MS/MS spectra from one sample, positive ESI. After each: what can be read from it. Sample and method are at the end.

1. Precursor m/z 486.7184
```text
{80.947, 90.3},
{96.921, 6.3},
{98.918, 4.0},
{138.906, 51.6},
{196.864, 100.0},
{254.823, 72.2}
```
Likely inorganic or metal-containing ion. RT 0.6 min.

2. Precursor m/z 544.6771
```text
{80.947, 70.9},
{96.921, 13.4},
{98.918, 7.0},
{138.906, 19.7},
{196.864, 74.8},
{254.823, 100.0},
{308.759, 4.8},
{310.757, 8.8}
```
Likely inorganic or metal-containing ion. RT 0.6 min.

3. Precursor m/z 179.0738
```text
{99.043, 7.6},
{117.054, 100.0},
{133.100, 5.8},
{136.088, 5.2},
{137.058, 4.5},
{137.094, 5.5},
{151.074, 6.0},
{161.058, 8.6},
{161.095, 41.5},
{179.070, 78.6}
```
Ion formula probably C7H15O3S+. This ion alone may not settle the call. RT 0.6 min.
Annotated peaks: 99.043 C5H7O2+ | 117.054 C5H9O3+

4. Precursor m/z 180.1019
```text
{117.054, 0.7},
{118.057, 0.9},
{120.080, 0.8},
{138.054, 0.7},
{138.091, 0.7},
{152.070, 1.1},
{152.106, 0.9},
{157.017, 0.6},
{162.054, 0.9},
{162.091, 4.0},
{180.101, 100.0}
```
Ion C10H14NO2+, likely [M+H]+ of C10H13NO2; structure open. RT 0.7 min.
Annotated peaks: 120.080 C8H10N+ | 138.054 C7H8NO2+ | 138.091 C8H12NO+ | 152.070 C8H10NO2+ | 152.106 C9H14NO+ | 162.091 C10H12NO+ | 180.101 C10H14NO2+ (precursor)

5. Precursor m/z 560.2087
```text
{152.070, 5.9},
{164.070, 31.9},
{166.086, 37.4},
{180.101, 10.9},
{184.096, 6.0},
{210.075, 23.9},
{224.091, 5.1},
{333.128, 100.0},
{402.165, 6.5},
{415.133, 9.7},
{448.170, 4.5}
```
Small ions: 166.086 C9H12NO2+, 152.070 C8H10NO2+. Candidate ion formulas, none certain: C23H34N3O13+ (100% of fragment height). RT 0.8 min.

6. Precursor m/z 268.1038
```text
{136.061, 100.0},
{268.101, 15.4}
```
[M+H]+ of C10H13N5O4, probably Adenosine, Nc1ncnc2c1ncn2C1OC(CO)C(O)C1O. This scan alone may not settle the call. RT 0.8 min.
Annotated peaks: 136.061 C5H6N5+ protonated adenine | 268.101 C10H14N5O4+ (precursor)
Chance of each structure for C10H13N5O4 [M+H]+: Adenosine, Nc1ncnc2c1ncn2C1OC(CO)C(O)C1O: 70% | something else: 30%

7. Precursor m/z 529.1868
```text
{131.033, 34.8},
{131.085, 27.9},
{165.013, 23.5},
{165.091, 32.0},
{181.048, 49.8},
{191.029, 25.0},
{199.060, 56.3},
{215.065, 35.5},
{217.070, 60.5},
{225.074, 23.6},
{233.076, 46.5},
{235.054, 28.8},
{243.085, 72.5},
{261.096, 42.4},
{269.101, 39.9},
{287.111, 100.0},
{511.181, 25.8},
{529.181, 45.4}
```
Small ions: 165.091 C10H13O2+, 131.085 C10H11+, 131.033 C5H7O4+. RT 1.0 min.

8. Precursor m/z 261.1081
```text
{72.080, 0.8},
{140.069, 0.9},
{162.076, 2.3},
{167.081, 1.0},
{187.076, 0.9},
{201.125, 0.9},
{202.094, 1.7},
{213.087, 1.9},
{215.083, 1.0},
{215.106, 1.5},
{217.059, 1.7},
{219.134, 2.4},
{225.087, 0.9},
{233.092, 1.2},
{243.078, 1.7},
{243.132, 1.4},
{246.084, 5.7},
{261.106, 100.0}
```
Neutral losses: 2 H2O to 225.087. Small ions: 162.076 C6H12NO4+, 140.069 C7H10NO2+, 72.080 C4H10N+. RT 1.0 min.

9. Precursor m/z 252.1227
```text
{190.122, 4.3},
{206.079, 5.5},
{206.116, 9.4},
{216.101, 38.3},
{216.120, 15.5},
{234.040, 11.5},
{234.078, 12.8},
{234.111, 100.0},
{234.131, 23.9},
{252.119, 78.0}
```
Neutral losses: H2O to 234.111, 2 H2O to 216.101. Candidate ion formulas, none certain: C13H18NO4+ (56% of fragment height). If right, neutral C13H17NO4, [M+H]+. Under C13H18NO4+: fragment formulas: 234.111 C13H16NO3+, 216.101 C13H14NO2+, 206.116 C12H16NO2+, 206.079 C11H12NO3+, 190.122 C12H16NO+. RT 2.5 min.

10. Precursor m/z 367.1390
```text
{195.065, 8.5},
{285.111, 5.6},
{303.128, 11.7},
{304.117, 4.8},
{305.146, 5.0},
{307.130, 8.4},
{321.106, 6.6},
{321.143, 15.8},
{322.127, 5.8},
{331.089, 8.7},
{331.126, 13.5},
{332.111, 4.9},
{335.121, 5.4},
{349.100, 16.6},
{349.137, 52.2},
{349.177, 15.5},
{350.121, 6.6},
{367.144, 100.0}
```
Unknown. RT 2.9 min.

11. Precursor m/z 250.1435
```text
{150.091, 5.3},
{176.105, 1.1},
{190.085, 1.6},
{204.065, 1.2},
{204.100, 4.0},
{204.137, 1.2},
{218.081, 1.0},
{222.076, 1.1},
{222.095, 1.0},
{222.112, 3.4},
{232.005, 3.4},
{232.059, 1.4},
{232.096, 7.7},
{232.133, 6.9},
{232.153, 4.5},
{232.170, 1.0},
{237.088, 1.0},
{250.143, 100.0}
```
Ion formula probably C14H20NO3+. The call may need more than this one scan. RT 3.4 min.

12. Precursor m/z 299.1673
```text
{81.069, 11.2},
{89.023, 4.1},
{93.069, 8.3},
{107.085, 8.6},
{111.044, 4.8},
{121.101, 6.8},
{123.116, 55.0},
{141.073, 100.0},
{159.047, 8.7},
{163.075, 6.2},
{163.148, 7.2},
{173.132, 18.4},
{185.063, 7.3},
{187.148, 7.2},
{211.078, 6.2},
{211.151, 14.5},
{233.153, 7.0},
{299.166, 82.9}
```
Ion formula probably C16H27O3S+. This scan alone may not settle the call. RT 3.7 min.
Annotated peaks: 81.069 C6H9+ | 89.023 C3H5O3+ | 93.069 C7H9+ | 107.085 C8H11+ | 111.044 C6H7O2+ | 121.101 C9H13+ | 123.116 C9H15+ | 141.073 C8H13S+ | 159.047 C7H11O2S+ | 163.075 C10H11O2+ | 163.148 C12H19+ | 173.132 C13H17+ | 185.063 C9H13O2S+ | 187.148 C14H19+ | 211.078 C11H15O2S+ | 211.151 C13H23S+ | 233.153 C15H21O2+ | 299.166 C16H27O3S+ (precursor)

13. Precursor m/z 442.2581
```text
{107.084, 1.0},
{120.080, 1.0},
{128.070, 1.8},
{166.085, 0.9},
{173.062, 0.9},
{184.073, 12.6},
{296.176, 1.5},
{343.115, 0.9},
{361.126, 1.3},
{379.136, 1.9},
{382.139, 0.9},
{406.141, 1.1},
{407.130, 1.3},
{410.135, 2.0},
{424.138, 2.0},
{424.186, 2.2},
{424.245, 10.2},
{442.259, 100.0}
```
Neutral losses: H2O to 424.245. Small ions: 128.070 C6H10NO2+. RT 3.9 min.

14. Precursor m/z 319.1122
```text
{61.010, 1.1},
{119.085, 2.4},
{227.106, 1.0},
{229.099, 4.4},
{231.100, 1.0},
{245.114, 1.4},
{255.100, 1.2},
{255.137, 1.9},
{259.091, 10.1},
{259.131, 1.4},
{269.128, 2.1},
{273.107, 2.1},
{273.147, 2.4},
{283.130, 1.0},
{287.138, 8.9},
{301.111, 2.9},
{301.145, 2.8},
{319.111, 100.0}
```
Neutral losses: C2H4O2 to 259.091. Small ions: 119.085 C9H11+. RT 4.0 min.

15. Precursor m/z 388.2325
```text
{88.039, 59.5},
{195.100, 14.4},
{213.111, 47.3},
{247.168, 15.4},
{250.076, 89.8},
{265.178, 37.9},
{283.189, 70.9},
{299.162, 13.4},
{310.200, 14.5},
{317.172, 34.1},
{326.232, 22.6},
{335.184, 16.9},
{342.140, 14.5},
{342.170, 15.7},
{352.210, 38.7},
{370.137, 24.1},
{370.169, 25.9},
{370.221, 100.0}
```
Neutral losses: H2O to 370.221, 2 H2O to 352.210. Small ions: 88.039 C3H6NO2+. RT 4.1 min.

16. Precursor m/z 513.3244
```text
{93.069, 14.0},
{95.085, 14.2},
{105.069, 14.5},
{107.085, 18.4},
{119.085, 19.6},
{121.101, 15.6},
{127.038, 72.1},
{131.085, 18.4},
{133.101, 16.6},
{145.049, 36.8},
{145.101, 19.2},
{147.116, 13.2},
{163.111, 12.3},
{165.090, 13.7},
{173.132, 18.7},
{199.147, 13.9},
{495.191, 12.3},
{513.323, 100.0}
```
Candidate ion formulas, none certain: C28H49O6S+ (96% of fragment height). If right, neutral C28H48O6S, [M+H]+. Under C28H49O6S+: fragments: 199.147 C15H19+, 173.132 C13H17+, 165.090 C10H13O2+, 163.111 C11H15O+, 147.116 C11H15+, 145.101 C11H13+, 145.049 C6H9O4+, 133.101 C10H13+, 131.085 C10H11+, 127.038 C6H7O3+, 121.101 C9H13+, 119.085 C9H11+, 107.085 C8H11+, 105.069 C8H9+, 95.085 C7H11+, 93.069 C7H9+. RT 5.2 min.

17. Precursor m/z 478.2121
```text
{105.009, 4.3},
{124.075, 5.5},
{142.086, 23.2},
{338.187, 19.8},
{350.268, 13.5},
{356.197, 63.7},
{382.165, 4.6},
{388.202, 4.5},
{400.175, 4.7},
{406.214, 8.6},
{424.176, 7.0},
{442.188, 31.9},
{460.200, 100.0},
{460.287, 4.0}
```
Neutral losses: H2O to 460.200, 2 H2O to 442.188. Small ions: 142.086 C7H12NO2+, 124.075 C7H10NO+. Candidate ion formulas, none certain: C23H38Cl2NO5+ (88% of fragment height). RT 5.3 min.

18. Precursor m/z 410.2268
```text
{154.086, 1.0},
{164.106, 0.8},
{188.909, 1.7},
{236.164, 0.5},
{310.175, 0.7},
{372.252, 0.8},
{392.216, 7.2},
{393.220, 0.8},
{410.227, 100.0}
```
Small ions: 164.106 C10H14NO+, 154.086 C8H12NO2+. RT 5.4 min.

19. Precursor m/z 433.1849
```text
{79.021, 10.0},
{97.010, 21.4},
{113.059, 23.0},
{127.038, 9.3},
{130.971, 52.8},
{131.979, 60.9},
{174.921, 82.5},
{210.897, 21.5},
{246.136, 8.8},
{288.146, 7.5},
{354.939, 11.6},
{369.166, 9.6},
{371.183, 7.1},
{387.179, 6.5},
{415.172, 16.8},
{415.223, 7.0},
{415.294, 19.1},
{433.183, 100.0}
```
Ion formula probably C23H29O8+. This scan alone may not settle the call. RT 5.6 min.

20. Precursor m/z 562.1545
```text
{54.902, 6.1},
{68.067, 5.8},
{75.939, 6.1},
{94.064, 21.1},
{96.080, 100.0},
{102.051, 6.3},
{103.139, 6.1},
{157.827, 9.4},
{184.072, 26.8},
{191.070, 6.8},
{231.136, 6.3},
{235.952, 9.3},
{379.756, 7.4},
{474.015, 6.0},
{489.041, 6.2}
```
Small ions: 96.080 C6H10N+, 94.064 C6H8N+. RT 6.0 min.

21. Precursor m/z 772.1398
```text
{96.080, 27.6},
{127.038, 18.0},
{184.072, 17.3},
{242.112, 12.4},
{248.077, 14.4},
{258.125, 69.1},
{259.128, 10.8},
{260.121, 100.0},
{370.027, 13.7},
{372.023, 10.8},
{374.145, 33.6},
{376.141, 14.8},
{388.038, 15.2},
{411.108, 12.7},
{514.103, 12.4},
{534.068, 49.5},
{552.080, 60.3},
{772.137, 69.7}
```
Small ions: 127.038 C6H7O3+, 96.080 C6H10N+. RT 6.1 min.

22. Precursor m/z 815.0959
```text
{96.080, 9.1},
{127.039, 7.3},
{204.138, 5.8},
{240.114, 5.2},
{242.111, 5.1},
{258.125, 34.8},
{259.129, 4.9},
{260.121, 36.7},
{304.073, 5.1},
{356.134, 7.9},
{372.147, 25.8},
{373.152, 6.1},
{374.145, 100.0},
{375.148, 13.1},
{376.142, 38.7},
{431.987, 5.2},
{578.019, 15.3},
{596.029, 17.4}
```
Small ions: 127.039 C6H7O3+, 96.080 C6H10N+. RT 6.1 min.

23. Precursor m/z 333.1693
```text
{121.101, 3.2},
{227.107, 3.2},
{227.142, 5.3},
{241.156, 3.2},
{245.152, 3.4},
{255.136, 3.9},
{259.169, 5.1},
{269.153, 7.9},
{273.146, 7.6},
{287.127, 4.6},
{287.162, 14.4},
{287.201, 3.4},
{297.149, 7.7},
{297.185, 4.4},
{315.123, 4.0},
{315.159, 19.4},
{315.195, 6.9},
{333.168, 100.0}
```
The ion is C19H25O5+. RT 6.3 min.
Annotated peaks: 121.101 C9H13+ | 227.142 C16H19O+ | 255.136 C17H19O2+ | 259.169 C17H23O2+ | 269.153 C18H21O2+ | 273.146 C17H21O3+ | 287.127 C17H19O4+ | 287.162 C18H23O3+ | 333.168 C19H25O5+ (precursor)

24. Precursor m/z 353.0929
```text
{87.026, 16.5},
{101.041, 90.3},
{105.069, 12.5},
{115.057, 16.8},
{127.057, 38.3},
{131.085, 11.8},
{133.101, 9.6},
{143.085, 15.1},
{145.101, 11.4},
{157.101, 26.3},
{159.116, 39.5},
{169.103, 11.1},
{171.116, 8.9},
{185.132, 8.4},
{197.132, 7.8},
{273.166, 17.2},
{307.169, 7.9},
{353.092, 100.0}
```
Small ions: 171.116 C13H15+, 157.101 C12H13+, 145.101 C11H13+, 143.085 C11H11+, 133.101 C10H13+, 131.085 C10H11+, 105.069 C8H9+. RT 6.5 min.

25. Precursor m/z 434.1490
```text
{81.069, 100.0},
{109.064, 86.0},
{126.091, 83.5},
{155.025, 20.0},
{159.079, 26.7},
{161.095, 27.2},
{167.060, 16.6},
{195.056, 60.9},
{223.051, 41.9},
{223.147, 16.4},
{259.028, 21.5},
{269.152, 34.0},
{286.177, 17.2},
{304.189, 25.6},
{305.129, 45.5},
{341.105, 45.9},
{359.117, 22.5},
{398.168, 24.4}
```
Small ions: 167.060 C11H7N2+, 161.095 C11H13O+, 159.079 C11H11O+, 126.091 C7H12NO+, 109.064 C7H9O+, 81.069 C6H9+. Candidate ion formulas, none certain: C19H24N5O5S+ (96% of fragment height). RT 6.6 min.

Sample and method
Source given for the study: environmental samples
MS platform: LTQ Orbitrap Elite
Preparation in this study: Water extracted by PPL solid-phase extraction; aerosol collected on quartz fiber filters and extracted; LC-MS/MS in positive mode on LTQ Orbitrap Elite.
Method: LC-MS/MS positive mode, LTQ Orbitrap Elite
Extract: PPL solid-phase extraction
Latitude and longitude as deposited: 32.87 N, 117.26 W
Setting: pier ocean water
Material: seawater or river water
Study: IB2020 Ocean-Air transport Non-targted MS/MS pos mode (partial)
